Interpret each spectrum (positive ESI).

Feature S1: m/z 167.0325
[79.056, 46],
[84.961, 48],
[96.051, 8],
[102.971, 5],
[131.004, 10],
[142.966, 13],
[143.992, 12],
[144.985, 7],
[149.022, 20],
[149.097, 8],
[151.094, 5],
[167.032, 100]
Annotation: Neutral losses: H2O to 149.022. Formula: undetermined. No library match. Observed at 145 s.

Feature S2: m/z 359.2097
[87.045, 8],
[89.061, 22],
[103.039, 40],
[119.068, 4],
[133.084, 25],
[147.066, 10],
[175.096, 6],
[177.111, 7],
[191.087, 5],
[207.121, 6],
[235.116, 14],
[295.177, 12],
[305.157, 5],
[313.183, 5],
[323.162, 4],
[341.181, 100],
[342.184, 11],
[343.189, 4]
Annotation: Reads as magnesium adduct ion (MgC17H35O4S+). (p = 0.81). Observed at 150 s.

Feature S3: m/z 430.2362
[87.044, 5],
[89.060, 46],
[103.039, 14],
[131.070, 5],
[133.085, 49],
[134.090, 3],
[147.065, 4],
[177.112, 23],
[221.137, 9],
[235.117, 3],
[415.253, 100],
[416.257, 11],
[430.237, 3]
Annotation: Low-mass fragments fit 103.039 C4H7O3+, 89.060 C4H9O2+, 87.044 C4H7O2+. Commonly read as 89.060 (polyethylene glycol unit), though other structures fit. Formula: undetermined. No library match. Observed at 165 s.

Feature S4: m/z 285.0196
[92.050, 10] (C6H6N+ (*c1ccc(N)cc1)),
[108.046, 15],
[156.011, 100] (C4H4N4OS+•),
[157.016, 6],
[158.004, 4],
[285.023, 35] (C10H10ClN4O2S+ precursor)
Annotation: Likely Sulfachloropyridazine, Nc1ccc(S(=O)(=O)Nc2ccc(Cl)nn2)cc1 (C10H9ClN4O2S, [M+H]+). (p = 0.89). Observed at 174 s.
Structure candidates for C10H9ClN4O2S [M+H]+, most likely first: Sulfachloropyridazine, Nc1ccc(S(=O)(=O)Nc2ccc(Cl)nn2)cc1, p=89%; Sulfaclozine, Nc1ccc(S(=O)(=O)Nc2cncc(Cl)n2)cc1, p=4%; other, p=7%

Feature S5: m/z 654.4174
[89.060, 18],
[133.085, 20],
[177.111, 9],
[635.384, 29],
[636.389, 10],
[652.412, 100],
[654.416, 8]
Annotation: [M+NH4]+ of C28H58O15; best candidate, uncertain: HO-PEG14-OH, OCCOCCOCCOCCOCCOCCOCCOCCOCCOCCOCCOCCOCCOCCO. What was isolated is the M+2 isotope of that ion. (p = 0.69). Observed at 188 s.

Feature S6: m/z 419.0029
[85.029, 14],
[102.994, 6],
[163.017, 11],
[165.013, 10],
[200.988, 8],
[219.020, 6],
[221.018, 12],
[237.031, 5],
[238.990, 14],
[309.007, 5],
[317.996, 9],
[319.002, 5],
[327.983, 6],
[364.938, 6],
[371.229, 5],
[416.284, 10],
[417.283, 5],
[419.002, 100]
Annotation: Low-mass fragments fit 85.029 C4H5O2+. Formula: undetermined. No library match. Observed at 156 s.

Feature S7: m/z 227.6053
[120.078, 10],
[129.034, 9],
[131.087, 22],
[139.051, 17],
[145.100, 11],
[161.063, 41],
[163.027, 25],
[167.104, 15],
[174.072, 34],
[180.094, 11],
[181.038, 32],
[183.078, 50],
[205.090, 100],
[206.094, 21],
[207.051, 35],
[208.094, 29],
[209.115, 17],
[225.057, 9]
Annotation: Formula: undetermined. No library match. Observed at 164 s.

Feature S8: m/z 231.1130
[115.039, 5],
[117.056, 9],
[121.103, 7],
[139.075, 5] (C8H11O2+ (loss of C5H4N2)),
[143.078, 7],
[144.079, 9],
[158.097, 100] (C11H12N+ (loss of C2H3NO2)),
[159.099, 7],
[168.078, 19],
[170.089, 6],
[184.092, 7],
[188.072, 22] (C11H10NO2+ (loss of C2H5N)),
[197.023, 6],
[212.079, 8],
[212.124, 7],
[214.089, 26],
[221.100, 11],
[231.111, 42]
Annotation: Likely Tetrahydroharman-3-carboxylic acid, CC1NC(C(=O)O)Cc2c1[nH]c1ccccc21 (C13H14N2O2, [M+H]+). A better scan would help confirm this. (p = 0.77). Observed at 154 s.
Structure candidates for C13H14N2O2 [M+H]+, most likely first: Tetrahydroharman-3-carboxylic acid, CC1NC(C(=O)O)Cc2c1[nH]c1ccccc21, p=77%; other, p=23%

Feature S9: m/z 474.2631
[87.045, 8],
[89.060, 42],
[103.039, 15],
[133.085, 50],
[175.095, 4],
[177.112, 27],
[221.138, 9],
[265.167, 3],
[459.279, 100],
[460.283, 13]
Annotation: Low-mass fragments fit 103.039 C4H7O3+, 89.060 C4H9O2+, 87.045 C4H7O2+. Commonly read as 89.060 (polyethylene glycol unit), though other structures fit. Formula: undetermined. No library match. Observed at 171 s.

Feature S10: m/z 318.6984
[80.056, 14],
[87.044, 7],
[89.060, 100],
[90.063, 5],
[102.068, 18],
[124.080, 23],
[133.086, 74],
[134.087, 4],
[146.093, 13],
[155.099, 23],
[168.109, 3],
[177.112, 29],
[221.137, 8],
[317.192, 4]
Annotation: Low-mass fragments fit 89.060 C4H9O2+, 87.044 C4H7O2+. Commonly read as 89.060 (polyethylene glycol unit), though other structures fit. Formula: undetermined. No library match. Observed at 188 s.

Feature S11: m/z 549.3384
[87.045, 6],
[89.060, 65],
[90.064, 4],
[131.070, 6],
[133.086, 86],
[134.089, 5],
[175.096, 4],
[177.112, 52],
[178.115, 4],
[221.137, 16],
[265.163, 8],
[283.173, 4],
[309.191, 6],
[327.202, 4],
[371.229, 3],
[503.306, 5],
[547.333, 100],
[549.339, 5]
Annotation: Low-mass fragments fit 89.060 C4H9O2+, 87.045 C4H7O2+. Commonly read as 89.060 (polyethylene glycol unit), though other structures fit. Formula: undetermined. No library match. Observed at 180 s.

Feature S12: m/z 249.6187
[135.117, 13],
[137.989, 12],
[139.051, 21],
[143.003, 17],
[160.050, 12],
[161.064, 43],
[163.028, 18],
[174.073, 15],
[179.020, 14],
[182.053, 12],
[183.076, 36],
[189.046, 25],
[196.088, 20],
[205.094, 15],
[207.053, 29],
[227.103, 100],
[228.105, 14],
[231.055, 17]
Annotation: Formula: undetermined. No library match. Observed at 170 s.

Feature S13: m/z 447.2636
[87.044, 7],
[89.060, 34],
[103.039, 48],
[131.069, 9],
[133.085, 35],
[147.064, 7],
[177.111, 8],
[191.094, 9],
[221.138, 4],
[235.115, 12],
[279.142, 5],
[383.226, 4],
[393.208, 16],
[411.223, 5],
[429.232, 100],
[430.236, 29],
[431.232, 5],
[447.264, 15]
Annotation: Low-mass fragments fit 103.039 C4H7O3+, 89.060 C4H9O2+, 87.044 C4H7O2+. Commonly read as 89.060 (polyethylene glycol unit), though other structures fit. Formula candidates: C20H39N4O5S+ (89% of fragment height). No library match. Observed at 165 s.

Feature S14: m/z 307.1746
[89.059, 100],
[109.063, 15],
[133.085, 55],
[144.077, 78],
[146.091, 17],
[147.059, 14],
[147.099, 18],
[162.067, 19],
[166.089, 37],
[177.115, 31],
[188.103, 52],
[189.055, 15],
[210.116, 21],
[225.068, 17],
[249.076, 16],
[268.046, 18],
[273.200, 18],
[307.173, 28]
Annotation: Low-mass fragments fit 89.059 C4H9O2+. Commonly read as 89.059 (polyethylene glycol unit), though other structures fit. Formula: undetermined. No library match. Observed at 184 s.

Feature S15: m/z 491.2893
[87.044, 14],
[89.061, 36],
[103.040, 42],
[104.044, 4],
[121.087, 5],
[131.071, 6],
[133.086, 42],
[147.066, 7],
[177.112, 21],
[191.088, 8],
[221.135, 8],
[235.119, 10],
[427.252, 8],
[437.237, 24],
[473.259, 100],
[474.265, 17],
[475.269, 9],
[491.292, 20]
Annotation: Best ion formula, uncertain: C28H44O5P+. The call may need more than this one scan. Observed at 170 s.

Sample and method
Organism or sample type: Homo sapiens
Mass spectrometer: maXis impact HD
Material: stool (fecal swab)
Extract: 90% ethanol-water
Method: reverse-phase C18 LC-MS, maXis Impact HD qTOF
Project: American Gut Phase 1 - Metabolomics
